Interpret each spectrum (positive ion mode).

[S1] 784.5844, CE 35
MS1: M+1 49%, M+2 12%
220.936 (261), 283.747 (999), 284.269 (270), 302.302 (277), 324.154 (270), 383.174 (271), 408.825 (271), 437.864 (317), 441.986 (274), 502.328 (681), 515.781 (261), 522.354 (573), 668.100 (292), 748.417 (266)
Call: Tentative composition C44H83NO8P+. Some main peaks are unassigned, so the spectrum may be mixed. Retention time: 7.2 min.

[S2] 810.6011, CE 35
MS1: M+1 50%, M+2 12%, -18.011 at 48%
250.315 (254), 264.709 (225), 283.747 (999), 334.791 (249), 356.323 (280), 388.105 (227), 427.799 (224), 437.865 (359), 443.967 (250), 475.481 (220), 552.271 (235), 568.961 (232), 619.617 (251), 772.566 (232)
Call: Tentative composition C46H85NO8P+. Some main peaks are unassigned, so the spectrum may be mixed. Retention time: 7.7 min.

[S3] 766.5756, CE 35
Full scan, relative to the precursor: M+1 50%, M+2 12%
200.035 (164, C11H6NO3+), 243.100 (69, C8H20O6P+), 254.903 (70), 283.748 (261), 360.958 (82), 397.956 (81), 434.731 (68), 442.002 (71), 457.957 (68), 477.978 (70), 480.343 (212, C24H51NO6P+), 488.383 (69), 526.328 (999, C28H49NO6P+), 527.332 (235)
Call: Tentative composition C44H81NO7P+. (p = 0.58). Retention time: 7.6 min.

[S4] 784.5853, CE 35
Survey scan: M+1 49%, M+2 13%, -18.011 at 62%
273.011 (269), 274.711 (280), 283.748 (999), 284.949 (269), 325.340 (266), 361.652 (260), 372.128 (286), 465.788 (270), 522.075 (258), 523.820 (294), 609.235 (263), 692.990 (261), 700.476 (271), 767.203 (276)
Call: Tentative composition C44H83NO8P+. Some main peaks are unassigned, so the spectrum may be mixed. Retention time: 7.5 min.

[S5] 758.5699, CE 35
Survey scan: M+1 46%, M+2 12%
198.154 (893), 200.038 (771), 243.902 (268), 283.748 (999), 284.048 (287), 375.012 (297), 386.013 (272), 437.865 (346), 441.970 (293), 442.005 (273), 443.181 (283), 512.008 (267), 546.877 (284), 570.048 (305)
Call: Tentative composition C42H81NO8P+. Some main peaks are unassigned, so the spectrum may be mixed. Retention time: 7.2 min.

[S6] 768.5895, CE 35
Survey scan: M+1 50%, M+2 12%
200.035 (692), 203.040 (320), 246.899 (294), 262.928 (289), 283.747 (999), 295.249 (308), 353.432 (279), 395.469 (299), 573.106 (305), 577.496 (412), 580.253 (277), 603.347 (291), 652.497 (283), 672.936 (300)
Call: The ion is C44H83NO7P+. A better scan would help confirm this. Some main peaks are unassigned, so the spectrum may be mixed. Retention time: 7.7 min.

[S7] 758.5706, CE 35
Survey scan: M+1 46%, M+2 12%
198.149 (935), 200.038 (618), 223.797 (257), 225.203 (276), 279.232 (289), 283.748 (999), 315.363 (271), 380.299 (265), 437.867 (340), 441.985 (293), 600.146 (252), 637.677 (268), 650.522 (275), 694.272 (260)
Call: The ion is C42H81NO8P+. A better scan would help confirm this. Some main peaks are unassigned, so the spectrum may be mixed. Retention time: 7.1 min.

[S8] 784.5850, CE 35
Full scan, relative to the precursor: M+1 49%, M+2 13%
283.747 (83), 298.804 (21), 502.327 (638, C26H49NO6P+), 503.331 (166), 504.343 (488, C26H51NO6P+), 505.346 (138), 520.338 (184, C26H51NO7P+), 522.354 (604, C26H53NO7P+), 523.357 (161), 599.504 (28), 601.517 (999, C39H69O4+ (C5H14NO4P lost)), 602.520 (167), 618.670 (22), 634.424 (23)
Call: A weak lead: PC 36:3, C44H82NO8P, [M+H]+. (p = 0.65). Retention time: 7.2 min.

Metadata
Instrument: Thermo LTQ XL
Study design: Lipidomic profiling of lung tissue from non-small cell lung cancer patients (adenocarcinoma and squamous cell carcinoma) to find discriminant lipids. Tumor tissue was compared with paired adjacent and distant normal tissue, with discovery and validation sets.
Method: reversed phase C18 UPLC, LTQ XL
Run type: pooled QC
This injection: material: Lung; chromatography: Reversed phase; ACQUITY UPLC BEH C18 (50 x 2.1mm,1.7um)
Title: Tissue Lipidomic Profiling for Detection of Non-Small Cell Lung Cancer
Repository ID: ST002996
